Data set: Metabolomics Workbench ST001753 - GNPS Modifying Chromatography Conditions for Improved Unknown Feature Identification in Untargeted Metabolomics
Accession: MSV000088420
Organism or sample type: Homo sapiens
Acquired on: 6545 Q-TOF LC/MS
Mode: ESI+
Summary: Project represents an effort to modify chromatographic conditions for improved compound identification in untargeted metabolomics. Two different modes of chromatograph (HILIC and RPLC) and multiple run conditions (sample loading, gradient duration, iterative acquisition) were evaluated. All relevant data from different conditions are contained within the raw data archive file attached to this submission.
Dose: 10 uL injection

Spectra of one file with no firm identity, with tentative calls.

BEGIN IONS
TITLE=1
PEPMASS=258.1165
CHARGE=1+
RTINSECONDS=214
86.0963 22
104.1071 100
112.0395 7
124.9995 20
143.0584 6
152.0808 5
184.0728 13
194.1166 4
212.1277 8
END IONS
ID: Tentative formulas, best first: C12H20NO3S+ (score 0.68, explains 54%). Top candidate: [M+H]+ of C12H19NO3S. If C12H20NO3S+: main product ions: 212.1277 C11H18NO3+, 194.1166 C11H16NO2+, 112.0395 C5H6NO2+, 104.1071 C5H14NO+, 86.0963 C5H12N+.

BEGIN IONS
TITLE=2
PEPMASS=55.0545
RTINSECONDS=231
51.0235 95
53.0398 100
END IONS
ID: The ion is C4H7+. May be an in-source fragment.

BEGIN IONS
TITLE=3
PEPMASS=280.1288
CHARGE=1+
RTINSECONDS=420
44.0499 12 C2H6N+
86.0966 16 C5H12N+
87.0553 30 C3H7N2O+
91.0540 23 C7H7+
103.0546 12 C8H7+
104.1076 28 C5H14NO+
107.0505 5
120.0802 40 C8H10N+
131.0504 22
157.0642 9 C11H9O+
166.0866 18 C9H12NO2+
172.0740 8
175.0871 54 C10H11N2O+
182.0593 12 C12H8NO+ (CH10N2O3 lost)
200.0705 100 C12H10NO2+ (CH8N2O2 lost)
217.0969 10 C12H13N2O2+ (CH5NO2 lost)
221.0189 76
221.0905 17
246.0767 12
END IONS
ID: Likely asparaginyl-phenylalanine, NC(=O)CC(N)C(=O)NC(Cc1ccccc1)C(=O)O or a close isomer (C13H17N3O4, [M+H]+). Likely class: Carboxylic acids and derivatives.
Possible structures for C13H17N3O4 [M+H]+ (probability): asparaginyl-phenylalanine, NC(=O)CC(N)C(=O)NC(Cc1ccccc1)C(=O)O: 0.89 | not listed: 0.11

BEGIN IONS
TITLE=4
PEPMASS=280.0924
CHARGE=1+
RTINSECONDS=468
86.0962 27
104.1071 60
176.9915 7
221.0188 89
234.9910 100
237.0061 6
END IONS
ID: Mass differences fit C3H9N to 221.0188. By mass alone: 86.0962 C5H12N+.

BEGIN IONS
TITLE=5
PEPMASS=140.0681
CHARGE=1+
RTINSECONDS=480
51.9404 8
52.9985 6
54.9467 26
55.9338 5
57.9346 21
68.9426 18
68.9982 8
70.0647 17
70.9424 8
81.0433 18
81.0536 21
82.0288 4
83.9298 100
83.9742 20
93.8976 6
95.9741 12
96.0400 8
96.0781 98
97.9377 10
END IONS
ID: Best ion formula, uncertain: C5H11NNaO2+. This spectrum alone may not be enough to confirm it. Much of the strong signal is not assigned to this ion.

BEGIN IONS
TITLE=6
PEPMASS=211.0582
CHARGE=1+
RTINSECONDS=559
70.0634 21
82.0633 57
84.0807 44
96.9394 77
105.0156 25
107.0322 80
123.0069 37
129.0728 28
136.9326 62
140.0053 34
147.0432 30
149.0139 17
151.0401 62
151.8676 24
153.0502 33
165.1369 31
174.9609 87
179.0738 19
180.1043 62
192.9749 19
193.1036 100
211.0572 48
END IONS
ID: No confident match or formula.

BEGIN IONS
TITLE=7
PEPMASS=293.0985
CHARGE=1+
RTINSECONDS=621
74.0603 8 C3H8NO+
86.0600 12 C4H8NO+
88.0399 11 C3H6NO2+
104.0681 4
114.0541 18 C5H8NO2+
132.0661 96 C5H10NO3+
147.0293 41 C5H7O5+
148.0322 7
160.0605 100 C6H10NO4+
188.0557 20 C7H10NO5+
210.9886 16
END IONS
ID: Tentatively EDTA, O=C(O)CN(CCN(CC(=O)O)CC(=O)O)CC(=O)O (C10H16N2O8, [M+H]+). Likely class: Carboxylic acids and derivatives.
Possible structures for C10H16N2O8 [M+H]+ (probability): EDTA, O=C(O)CN(CCN(CC(=O)O)CC(=O)O)CC(=O)O: 0.61 | O=CC(O)N(CCN(CC(=O)O)CC(=O)O)CC(=O)O: 0.04 | not listed: 0.35

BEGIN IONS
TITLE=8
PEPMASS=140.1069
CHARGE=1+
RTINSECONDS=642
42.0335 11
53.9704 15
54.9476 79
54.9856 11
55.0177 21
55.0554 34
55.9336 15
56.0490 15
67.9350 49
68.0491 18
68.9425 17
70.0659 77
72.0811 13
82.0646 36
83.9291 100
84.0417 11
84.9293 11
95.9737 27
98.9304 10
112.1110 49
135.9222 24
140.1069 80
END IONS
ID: Best ion formula, uncertain: C8H14NO+. Much of the strong signal is not assigned to this ion.

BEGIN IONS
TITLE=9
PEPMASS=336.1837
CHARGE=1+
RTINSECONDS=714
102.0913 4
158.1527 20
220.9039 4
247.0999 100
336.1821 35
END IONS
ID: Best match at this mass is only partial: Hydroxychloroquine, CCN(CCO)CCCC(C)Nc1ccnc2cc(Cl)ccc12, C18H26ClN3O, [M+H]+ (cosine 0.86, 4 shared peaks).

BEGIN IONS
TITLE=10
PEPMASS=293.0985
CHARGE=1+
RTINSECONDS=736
60.0454 5
69.0688 5 C5H9+
74.0601 7 C3H8NO+
84.0425 5
86.0596 21 C4H8NO+
88.0386 12 C3H6NO2+
97.0648 19 C6H9O+
104.0705 7 C4H10NO2+
114.0561 28
116.0165 5
120.0783 7
129.0706 4
132.0653 100 C5H10NO3+
144.0118 12
147.1106 4
149.1317 7
160.0605 90 C6H10NO4+ (piece *CCN(CC(=O)O)CC(=O)O)
162.0222 6
189.0450 4
190.0905 4
205.0186 5
232.0379 4
END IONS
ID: Likely EDTA, O=C(O)CN(CCN(CC(=O)O)CC(=O)O)CC(=O)O (C10H16N2O8, [M+H]+). Likely class: Carboxylic acids and derivatives.
Possible structures for C10H16N2O8 [M+H]+ (probability): EDTA, O=C(O)CN(CCN(CC(=O)O)CC(=O)O)CC(=O)O: 0.90 | not listed: 0.10

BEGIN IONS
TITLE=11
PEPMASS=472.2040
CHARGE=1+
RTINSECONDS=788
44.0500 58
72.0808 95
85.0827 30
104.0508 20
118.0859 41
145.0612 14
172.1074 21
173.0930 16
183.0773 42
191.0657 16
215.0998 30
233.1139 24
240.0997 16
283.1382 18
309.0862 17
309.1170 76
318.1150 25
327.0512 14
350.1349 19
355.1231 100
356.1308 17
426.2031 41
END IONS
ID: By mass alone: 172.1074 C7H14N3O2+, 118.0859 C5H12NO2+, 72.0808 C4H10N+, 44.0500 C2H6N+.

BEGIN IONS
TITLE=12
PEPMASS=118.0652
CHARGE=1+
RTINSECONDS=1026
58.0656 49
59.0732 51
65.0394 6 C5H5+ (C3H3N lost)
71.9299 6
72.9366 6
91.0541 100 C7H7+ (HCN lost)
118.0647 56 C8H8N+ precursor
END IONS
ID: Best ion formula, uncertain: C8H8N+. This spectrum alone may not be enough to confirm it.

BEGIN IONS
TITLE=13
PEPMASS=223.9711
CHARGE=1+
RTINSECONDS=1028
117.0571 100 C8H7N+•
143.0710 7
144.0454 13
145.0516 27 C9H7NO+•
223.9699 5 C9H7BrNO+ precursor
END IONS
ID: C9H7BrNO+; most likely C9H6BrNO as [M+H]+. No structure assigned. This spectrum alone may not be enough to confirm it.

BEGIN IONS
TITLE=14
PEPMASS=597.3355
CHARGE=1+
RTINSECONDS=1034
86.0955 5 C5H12N+
110.0711 4 C5H8N3+
167.0637 2
179.0927 3 C8H11N4O+
208.0708 5 C9H10N3O3+
225.0982 56 C9H13N4O3+
303.2045 2 C14H23N8+
336.1611 3 C10H22N7O6+
338.1822 32 C15H24N5O4+
339.1904 6 C17H27N2O5+
373.2443 7
395.2024 9 C17H27N6O5+
480.2960 4
508.2891 26
579.3224 5 C26H43N8O7+ (H2O lost)
597.3346 100 C26H45N8O8+ precursor
END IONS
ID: C26H45N8O8+; most likely C26H44N8O8 as [M+H]+. No structure assigned. Likely class: Polypeptides.

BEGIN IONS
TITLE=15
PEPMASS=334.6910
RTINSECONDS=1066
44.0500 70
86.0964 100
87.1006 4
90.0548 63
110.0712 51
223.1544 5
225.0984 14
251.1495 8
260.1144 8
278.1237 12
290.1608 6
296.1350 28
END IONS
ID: By mass alone: 110.0712 C5H8N3+, 90.0548 C3H8NO2+, 86.0964 C5H12N+, 44.0500 C2H6N+.

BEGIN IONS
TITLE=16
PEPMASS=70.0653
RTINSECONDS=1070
41.0380 18 C3H5+ (CH3N lost)
43.0378 5
43.0542 17 C3H7+ (HCN lost)
68.0464 6
70.0657 100 C4H8N+ precursor
END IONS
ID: Best ion formula, uncertain: C4H8N+. A better scan would help confirm this.

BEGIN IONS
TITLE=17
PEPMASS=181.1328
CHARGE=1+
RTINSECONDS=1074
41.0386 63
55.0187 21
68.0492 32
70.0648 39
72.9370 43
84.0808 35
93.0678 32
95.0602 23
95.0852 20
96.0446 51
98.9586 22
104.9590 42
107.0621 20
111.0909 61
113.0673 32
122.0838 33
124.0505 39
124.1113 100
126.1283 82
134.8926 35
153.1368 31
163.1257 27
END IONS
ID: Mass differences fit CO to 153.1368. By mass alone: 124.1113 C8H14N+, 111.0909 C6H11N2+, 96.0446 C5H6NO+, 95.0852 C7H11+, 95.0602 C5H7N2+, 84.0808 C5H10N+, 70.0648 C4H8N+, 68.0492 C4H6N+, 41.0386 C3H5+.

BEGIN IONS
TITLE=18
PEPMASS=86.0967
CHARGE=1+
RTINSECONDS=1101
40.9709 24
41.0389 100 C3H5+ (C2H7N lost)
42.0338 29 C2H4N+ (C3H8 lost)
43.0186 19
43.0547 13 C3H7+ (C2H5N lost)
44.0127 40
44.0501 61 C2H6N+ (C3H6 lost)
44.9922 39
55.9357 5
56.0498 7 C3H6N+ (C2H6 lost)
56.9349 28
57.0560 12
57.9353 14
57.9419 25
58.0647 20 C3H8N+ (C2H4 lost)
60.9867 6
69.0337 15
70.0664 16
71.0728 28
84.0798 13
86.0962 47 C5H12N+ precursor
END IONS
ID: Best ion formula, uncertain: C5H12N+. This spectrum alone may not be enough to confirm it.

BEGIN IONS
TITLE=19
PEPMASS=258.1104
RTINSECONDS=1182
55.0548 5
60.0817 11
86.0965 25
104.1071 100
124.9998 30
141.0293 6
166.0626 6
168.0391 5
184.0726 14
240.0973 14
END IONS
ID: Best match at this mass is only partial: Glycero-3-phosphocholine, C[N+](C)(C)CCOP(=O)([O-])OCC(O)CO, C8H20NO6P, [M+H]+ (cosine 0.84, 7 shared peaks). Tentative formulas, best first: C8H21NO6P+ (score 0.84, explains 55%); C13H17NNaO3+ (score 0.09, explains 55%). Top candidate: [M+H]+ of C8H20NO6P. If C8H21NO6P+: main product ions: 184.0726 C5H15NO4P+, 166.0626 C5H13NO3P+, 124.9998 C2H6O4P+, 104.1071 C5H14NO+, 86.0965 C5H12N+, 60.0817 C3H10N+, 55.0548 C4H7+.

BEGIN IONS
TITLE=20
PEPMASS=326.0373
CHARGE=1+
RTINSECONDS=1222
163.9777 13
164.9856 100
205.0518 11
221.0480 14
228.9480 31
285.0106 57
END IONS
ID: Likely metal adduct ion.

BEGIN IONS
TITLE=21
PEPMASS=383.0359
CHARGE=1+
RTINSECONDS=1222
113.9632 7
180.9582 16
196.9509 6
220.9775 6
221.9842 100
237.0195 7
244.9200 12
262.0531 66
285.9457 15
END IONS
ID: Likely inorganic or metal-containing ion.

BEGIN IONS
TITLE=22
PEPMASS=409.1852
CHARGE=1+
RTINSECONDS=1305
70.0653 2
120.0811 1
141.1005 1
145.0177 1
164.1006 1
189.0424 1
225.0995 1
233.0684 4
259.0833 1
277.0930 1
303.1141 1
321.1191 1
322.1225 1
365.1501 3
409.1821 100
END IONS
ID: By mass alone: 120.0811 C8H10N+, 70.0653 C4H8N+.
